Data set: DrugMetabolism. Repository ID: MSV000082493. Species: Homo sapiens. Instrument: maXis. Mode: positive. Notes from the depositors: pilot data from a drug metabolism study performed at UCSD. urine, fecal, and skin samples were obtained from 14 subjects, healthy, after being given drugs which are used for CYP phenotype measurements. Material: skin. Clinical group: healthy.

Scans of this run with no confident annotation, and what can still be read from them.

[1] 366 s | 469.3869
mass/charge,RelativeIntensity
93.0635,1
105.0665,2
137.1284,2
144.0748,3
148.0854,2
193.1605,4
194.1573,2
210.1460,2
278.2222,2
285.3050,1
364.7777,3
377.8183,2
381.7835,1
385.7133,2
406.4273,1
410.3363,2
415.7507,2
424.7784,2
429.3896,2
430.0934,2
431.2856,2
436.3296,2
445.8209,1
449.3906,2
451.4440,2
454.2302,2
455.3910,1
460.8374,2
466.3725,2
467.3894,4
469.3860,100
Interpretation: Ion formula probably C26H54NaO5+. Another ion of the same compound would help confirm this.

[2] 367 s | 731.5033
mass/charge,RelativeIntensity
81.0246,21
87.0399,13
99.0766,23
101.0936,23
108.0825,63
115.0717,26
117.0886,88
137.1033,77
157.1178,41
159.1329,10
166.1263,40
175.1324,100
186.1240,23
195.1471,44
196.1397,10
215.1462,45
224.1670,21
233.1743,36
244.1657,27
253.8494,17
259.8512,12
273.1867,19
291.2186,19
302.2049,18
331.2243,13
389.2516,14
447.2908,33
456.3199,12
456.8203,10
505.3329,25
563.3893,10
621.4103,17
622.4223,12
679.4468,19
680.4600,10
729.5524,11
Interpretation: Ion formula probably C41H73NaO7P+. Another ion of the same compound would help confirm this. Much of the strong signal is not assigned to this ion.

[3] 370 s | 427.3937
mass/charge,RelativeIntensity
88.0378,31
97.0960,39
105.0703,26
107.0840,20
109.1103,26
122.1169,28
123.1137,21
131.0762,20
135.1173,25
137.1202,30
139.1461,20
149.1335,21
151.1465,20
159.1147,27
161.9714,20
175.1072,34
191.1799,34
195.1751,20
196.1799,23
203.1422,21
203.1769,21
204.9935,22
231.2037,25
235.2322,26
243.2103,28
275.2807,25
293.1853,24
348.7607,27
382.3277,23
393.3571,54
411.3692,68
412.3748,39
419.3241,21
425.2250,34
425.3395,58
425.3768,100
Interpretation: Ion formula probably C30H51O+. Much of the strong signal is not assigned to this ion.

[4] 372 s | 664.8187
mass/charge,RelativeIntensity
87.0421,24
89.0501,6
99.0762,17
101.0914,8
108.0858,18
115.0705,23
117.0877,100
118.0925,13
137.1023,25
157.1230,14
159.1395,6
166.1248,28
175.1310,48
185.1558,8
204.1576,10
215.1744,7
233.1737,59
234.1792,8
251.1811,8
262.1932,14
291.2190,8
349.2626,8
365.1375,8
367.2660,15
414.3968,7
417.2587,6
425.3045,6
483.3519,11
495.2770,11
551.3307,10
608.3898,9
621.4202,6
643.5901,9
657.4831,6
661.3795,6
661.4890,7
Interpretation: Small ions: 157.1230 C9H17O2+, 87.0421 C4H7O2+. Formula: undetermined. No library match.

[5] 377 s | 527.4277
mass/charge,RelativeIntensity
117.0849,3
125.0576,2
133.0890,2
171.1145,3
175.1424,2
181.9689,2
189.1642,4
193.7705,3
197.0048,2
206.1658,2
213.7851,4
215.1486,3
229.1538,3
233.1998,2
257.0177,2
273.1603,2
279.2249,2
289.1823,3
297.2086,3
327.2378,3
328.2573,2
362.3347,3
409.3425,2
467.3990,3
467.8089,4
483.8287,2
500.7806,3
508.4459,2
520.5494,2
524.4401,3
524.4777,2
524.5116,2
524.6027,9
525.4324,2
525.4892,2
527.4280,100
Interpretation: Ion formula probably C29H60NaO6+. Another ion of the same compound would help confirm this.

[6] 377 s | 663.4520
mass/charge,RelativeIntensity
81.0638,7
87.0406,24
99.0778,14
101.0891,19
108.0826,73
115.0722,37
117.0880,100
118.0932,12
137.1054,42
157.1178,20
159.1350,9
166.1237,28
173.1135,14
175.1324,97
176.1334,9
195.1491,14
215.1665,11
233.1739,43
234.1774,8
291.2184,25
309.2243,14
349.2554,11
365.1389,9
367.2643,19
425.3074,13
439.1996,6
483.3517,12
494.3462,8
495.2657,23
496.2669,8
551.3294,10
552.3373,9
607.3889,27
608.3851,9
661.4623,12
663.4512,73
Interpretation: Composition C42H64O4P+; not identified further. A better scan would help confirm this. Much of the strong signal is not assigned to this ion.

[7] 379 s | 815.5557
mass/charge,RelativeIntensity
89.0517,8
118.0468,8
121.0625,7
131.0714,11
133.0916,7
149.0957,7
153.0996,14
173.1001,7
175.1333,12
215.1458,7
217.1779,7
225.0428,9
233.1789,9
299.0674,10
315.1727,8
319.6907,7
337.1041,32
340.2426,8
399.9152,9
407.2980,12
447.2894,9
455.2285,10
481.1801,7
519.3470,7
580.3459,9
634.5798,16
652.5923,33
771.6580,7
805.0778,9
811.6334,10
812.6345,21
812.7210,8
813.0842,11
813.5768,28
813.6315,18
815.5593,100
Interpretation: Composition C46H81NaO8P+; not identified further. Another ion of the same compound would help confirm this.

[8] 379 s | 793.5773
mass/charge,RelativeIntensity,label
81.0285,13,
99.0782,18,
101.0962,17,C6H13O+
108.0828,36,
115.0756,10,C6H11O2+
117.0889,28,C6H13O2+
135.0985,11,
137.1015,23,
146.1142,10,
147.1006,11,C7H15O3+
157.1244,15,
166.1234,19,
167.1304,10,
173.1063,13,
175.1311,100,C9H19O3+
176.1288,17,
195.1468,30,
215.1698,9,
233.1749,77,C12H25O4+
258.1685,9,
291.2196,45,
292.2190,9,
310.8433,10,
320.2460,13,
349.2205,16,
349.7740,11,
367.2742,18,
407.3091,10,
463.3410,11,
471.2801,10,
483.3405,22,
484.3618,9,
541.3760,10,
744.8657,10,
791.5408,16,
791.5745,18,
Interpretation: Ion formula probably C44H83NaO8P+. Another ion of the same compound would help confirm this.
